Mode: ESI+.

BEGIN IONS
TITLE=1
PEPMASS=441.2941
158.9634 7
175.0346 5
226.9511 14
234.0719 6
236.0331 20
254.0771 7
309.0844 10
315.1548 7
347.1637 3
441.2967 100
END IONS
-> Tentative composition C26H42NaO4+. Observed at 93 s.

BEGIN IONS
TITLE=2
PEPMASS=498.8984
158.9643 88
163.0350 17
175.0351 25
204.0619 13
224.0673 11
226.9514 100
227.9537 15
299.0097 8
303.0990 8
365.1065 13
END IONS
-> Reads as inorganic or metal-containing ion. A better scan would help confirm this. (p = 0.76). Observed at 95 s.

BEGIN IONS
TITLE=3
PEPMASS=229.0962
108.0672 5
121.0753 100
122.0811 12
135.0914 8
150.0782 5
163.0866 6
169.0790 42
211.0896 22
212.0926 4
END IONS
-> Tentative composition C13H13N2O2+. (p = 0.63). Observed at 97 s.
Peak assignments: 121.0753 C7H9N2+ loss of C6H4O2; 163.0866 C9H11N2O+ loss of C4H2O

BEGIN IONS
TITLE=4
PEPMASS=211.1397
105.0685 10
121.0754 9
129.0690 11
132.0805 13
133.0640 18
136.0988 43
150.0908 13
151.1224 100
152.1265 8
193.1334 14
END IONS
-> Ion C11H19N2O2+, likely [M+H]+ of C11H18N2O2; structure open. (p = 0.76). Observed at 97 s.
Peak assignments: 105.0685 C8H9+ loss of C3H10N2O2; 121.0754 C7H9N2+ loss of C4H10O2; 129.0690 C10H9+ loss of CH10N2O2; 132.0805 C9H10N+ loss of C2H9NO2; 133.0640 C9H9O+ loss of C2H10N2O; 150.0908 C9H12NO+ loss of C2H7NO; 151.1224 C9H15N2+ loss of C2H4O2; 193.1334 C11H17N2O+ loss of H2O

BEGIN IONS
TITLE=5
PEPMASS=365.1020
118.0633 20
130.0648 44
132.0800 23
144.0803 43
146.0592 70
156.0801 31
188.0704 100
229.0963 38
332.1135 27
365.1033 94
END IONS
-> No annotation. Observed at 101 s.

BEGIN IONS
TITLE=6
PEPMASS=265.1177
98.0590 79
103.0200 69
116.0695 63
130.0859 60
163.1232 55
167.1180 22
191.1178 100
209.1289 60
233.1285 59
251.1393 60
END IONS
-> Tentative composition C10H21N2O4S+. A better scan would help confirm this. (p = 0.57). Observed at 103 s.
Peak assignments: 98.0590 C5H8NO+ loss of C5H13NO3S; 103.0200 C4H7OS+ loss of C6H14N2O3; 116.0695 C5H10NO2+ loss of C5H11NO2S; 130.0859 C6H12NO2+ loss of C4H9NO2S; 163.1232 C10H15N2+ loss of H6O4S; 167.1180 C9H15N2O+ loss of CH6O3S; 209.1289 C8H21N2O2S+ loss of C2O2

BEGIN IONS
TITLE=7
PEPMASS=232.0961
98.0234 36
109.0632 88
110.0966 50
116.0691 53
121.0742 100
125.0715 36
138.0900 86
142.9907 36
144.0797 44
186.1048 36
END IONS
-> Formula candidates: C13H14NO3+ (65% of fragment height); C10H18NO3S+ (65% of fragment height). Top candidate: [M+H]+ of C13H13NO3. Assuming C13H14NO3+: peaks explained: 144.0797 C10H10N+, 116.0691 C5H10NO2+, 109.0632 C7H9O+, 98.0234 C4H4NO2+. Observed at 110 s.

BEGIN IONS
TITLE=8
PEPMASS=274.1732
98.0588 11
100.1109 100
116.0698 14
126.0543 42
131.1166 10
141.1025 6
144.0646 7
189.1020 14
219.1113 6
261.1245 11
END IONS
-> By mass alone: 116.0698 C5H10NO2+, 100.1109 C6H14N+. Formula candidates: C12H24N3O4+ (78% of fragment height). Observed at 116 s.

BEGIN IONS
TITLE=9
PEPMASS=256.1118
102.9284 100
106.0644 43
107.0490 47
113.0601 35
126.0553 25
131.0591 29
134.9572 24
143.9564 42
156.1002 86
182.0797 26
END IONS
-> Unknown. Observed at 117 s.

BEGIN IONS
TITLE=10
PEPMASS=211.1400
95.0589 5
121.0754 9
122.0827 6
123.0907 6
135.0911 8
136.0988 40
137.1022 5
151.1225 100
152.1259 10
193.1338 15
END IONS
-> Ion C11H19N2O2+, likely [M+H]+ of C11H18N2O2; structure open. (p = 0.75). Observed at 118 s.
Peak assignments: 95.0589 C5H7N2+ loss of C6H12O2; 121.0754 C7H9N2+ loss of C4H10O2; 123.0907 C7H11N2+ loss of C4H8O2; 135.0911 C8H11N2+ loss of C3H8O2; 151.1225 C9H15N2+ loss of C2H4O2; 193.1338 C11H17N2O+ loss of H2O

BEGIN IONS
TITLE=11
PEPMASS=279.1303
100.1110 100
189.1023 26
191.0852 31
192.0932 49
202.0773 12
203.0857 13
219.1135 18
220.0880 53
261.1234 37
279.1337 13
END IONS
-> Probably not a sample metabolite as such: calcium adduct ion, CaC11H27O3S+. (p = 0.52). Observed at 124 s.

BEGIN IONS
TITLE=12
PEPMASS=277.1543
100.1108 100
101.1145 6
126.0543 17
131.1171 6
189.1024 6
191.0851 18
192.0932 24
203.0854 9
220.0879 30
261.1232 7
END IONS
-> Probably not a sample metabolite as such: calcium adduct ion, CaC11H27NO4+. (p = 0.54). Observed at 127 s.

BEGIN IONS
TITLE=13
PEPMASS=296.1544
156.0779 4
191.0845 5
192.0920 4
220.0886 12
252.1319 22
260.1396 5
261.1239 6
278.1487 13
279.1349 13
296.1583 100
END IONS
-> Unknown. Observed at 131 s.

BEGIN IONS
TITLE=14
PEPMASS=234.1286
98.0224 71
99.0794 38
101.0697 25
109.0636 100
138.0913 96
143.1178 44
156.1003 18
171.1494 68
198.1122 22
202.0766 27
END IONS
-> By mass alone: 101.0697 C4H9N2O+. Observed at 135 s.

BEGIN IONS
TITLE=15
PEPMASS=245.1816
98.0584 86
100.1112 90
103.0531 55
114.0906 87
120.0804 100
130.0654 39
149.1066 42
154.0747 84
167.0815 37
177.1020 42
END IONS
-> Formula candidates: C12H25N2O3+ (67% of fragment height). Observed at 136 s.

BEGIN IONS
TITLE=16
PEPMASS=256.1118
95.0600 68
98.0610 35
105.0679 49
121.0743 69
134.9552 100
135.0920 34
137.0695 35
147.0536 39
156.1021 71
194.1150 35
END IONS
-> No annotation. Observed at 142 s.

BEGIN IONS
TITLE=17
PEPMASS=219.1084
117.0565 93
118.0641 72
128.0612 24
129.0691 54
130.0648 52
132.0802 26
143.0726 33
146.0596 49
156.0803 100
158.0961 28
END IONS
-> Ion C12H15N2O2+, likely [M+H]+ of C12H14N2O2; structure open. (p = 0.72). Observed at 144 s.
Peak assignments: 118.0641 C8H8N+ loss of C4H7NO2; 129.0691 C10H9+ loss of C2H6N2O2; 130.0648 C9H8N+ loss of C3H7NO2; 132.0802 C9H10N+ loss of C3H5NO2; 146.0596 C9H8NO+ loss of C3H7NO; 156.0803 C11H10N+ loss of CH5NO2; 158.0961 C11H12N+ loss of CH3NO2

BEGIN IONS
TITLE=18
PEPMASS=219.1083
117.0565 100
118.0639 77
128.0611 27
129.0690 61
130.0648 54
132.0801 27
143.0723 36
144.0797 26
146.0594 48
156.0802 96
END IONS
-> Ion C12H15N2O2+, likely [M+H]+ of C12H14N2O2; structure open. (p = 0.72). Observed at 168 s.
Peak assignments: 118.0639 C8H8N+ loss of C4H7NO2; 129.0690 C10H9+ loss of C2H6N2O2; 130.0648 C9H8N+ loss of C3H7NO2; 132.0801 C9H10N+ loss of C3H5NO2; 144.0797 C10H10N+ loss of C2H5NO2; 146.0594 C9H8NO+ loss of C3H7NO; 156.0802 C11H10N+ loss of CH5NO2

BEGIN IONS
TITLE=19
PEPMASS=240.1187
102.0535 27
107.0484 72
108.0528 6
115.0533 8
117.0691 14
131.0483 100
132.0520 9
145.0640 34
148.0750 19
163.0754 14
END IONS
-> Formula candidates: C12H18NO4+ (76% of fragment height); C10H19NNaO4+ (87% of fragment height). Top candidate: [M+H]+ of C12H17NO4. Assuming C12H18NO4+: fragments: 163.0754 C10H11O2+, 148.0750 C9H10NO+, 145.0640 C10H9O+, 131.0483 C9H7O+, 117.0691 C9H9+, 115.0533 C9H7+, 107.0484 C7H7O+, 102.0535 C4H8NO2+. Observed at 169 s.

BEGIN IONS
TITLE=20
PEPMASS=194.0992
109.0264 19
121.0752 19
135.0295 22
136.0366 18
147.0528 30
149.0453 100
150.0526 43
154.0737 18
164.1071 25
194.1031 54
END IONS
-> Not annotated. Observed at 204 s.

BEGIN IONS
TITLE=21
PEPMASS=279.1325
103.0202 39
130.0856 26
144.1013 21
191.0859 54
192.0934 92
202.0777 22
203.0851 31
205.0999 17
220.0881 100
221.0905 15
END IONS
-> Formula candidates: C11H23N2O4S+ (96% of fragment height). Observed at 218 s.

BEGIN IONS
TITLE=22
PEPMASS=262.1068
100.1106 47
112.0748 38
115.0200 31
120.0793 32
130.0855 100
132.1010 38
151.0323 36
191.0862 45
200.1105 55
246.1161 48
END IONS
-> By mass alone: 100.1106 C6H14N+. Observed at 222 s.

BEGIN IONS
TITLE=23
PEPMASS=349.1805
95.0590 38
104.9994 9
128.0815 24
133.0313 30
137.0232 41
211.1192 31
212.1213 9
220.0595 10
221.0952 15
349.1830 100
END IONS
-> Unassigned. Observed at 226 s.

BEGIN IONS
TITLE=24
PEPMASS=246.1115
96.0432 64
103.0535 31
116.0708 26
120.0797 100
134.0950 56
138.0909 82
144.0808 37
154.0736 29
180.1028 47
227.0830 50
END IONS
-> Tentative composition C14H16NO3+. (p = 0.60). Observed at 227 s.
Peak assignments: 96.0432 C5H6NO+ loss of C9H10O2; 103.0535 C8H7+ loss of C6H9NO3; 116.0708 C5H10NO2+ loss of C9H6O; 120.0797 C8H10N+ loss of C6H6O3; 134.0950 C9H12N+ loss of C5H4O3; 138.0909 C8H12NO+ loss of C6H4O2; 144.0808 C10H10N+ loss of C4H6O3; 180.1028 C10H14NO2+ loss of C4H2O

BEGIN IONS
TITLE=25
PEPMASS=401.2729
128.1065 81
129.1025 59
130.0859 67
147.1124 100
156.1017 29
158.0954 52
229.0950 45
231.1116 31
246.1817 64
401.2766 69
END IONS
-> Ion C19H37N4O5+, likely [M+H]+ of C19H36N4O5; structure open. Likely class: Polypeptides. A better scan would help confirm this. (p = 0.92). Observed at 231 s.
Peak assignments: 128.1065 C7H14NO+; 129.1025 C6H13N2O+; 130.0859 C6H12NO2+; 147.1124 C6H15N2O2+; 156.1017 C8H14NO2+; 158.0954 C11H12N+; 401.2766 C19H37N4O5+ precursor

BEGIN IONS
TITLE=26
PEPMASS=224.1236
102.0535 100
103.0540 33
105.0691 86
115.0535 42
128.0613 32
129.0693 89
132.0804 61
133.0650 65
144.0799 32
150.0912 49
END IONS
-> By mass alone: 102.0535 C4H8NO2+. Observed at 232 s.

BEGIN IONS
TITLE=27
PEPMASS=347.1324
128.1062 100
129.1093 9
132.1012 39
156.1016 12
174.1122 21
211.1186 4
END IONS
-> Ion C16H19N4O5+, likely [M+H]+ of C16H18N4O5; structure open. A better scan would help confirm this. (p = 0.71). Observed at 235 s.
Possible structures for C16H18N4O5 [M+H]+ (probability): CC1OC(c2cccc(O)c2O)=NC1C(=O)N(O)CCc1c[nH]cn1 0.19; OPV, CC1ON(CCc2cnc[nH]2)C(=O)C1NC(=O)c1cccc(O)c1O 0.14; not listed 0.67
Peak assignments: 128.1062 C7H14NO+; 132.1012 C6H14NO2+; 156.1016 C8H14NO2+ loss of C8H5N3O3; 211.1186 C9H15N4O2+ loss of C7H4O3

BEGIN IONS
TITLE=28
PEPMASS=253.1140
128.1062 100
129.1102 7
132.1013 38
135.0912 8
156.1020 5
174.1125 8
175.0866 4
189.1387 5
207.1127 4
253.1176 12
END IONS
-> Formula candidates: C12H17N2O4+ (85% of fragment height). Observed at 238 s.

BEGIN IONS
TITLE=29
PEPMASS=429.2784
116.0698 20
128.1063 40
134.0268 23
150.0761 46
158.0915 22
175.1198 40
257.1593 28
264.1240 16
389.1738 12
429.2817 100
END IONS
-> By mass alone: 116.0698 C5H10NO2+. Observed at 239 s.

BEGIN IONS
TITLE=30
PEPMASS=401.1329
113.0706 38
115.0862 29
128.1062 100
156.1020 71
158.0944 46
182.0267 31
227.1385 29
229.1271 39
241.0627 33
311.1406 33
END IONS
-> By mass alone: 115.0862 C5H11N2O+. Formula candidates: C17H25N2O7S+ (100% of fragment height). Observed at 240 s.

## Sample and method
Species: Photorhabdus or Xenorhabdus
Acquired on: impact
Preparation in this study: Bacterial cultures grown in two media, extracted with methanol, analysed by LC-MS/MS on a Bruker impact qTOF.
Material: bacterial culture extract
Method: Bruker impact qTOF LC-MS/MS
Extract: methanol
Project: PhotoXeno Thai screen
Keywords: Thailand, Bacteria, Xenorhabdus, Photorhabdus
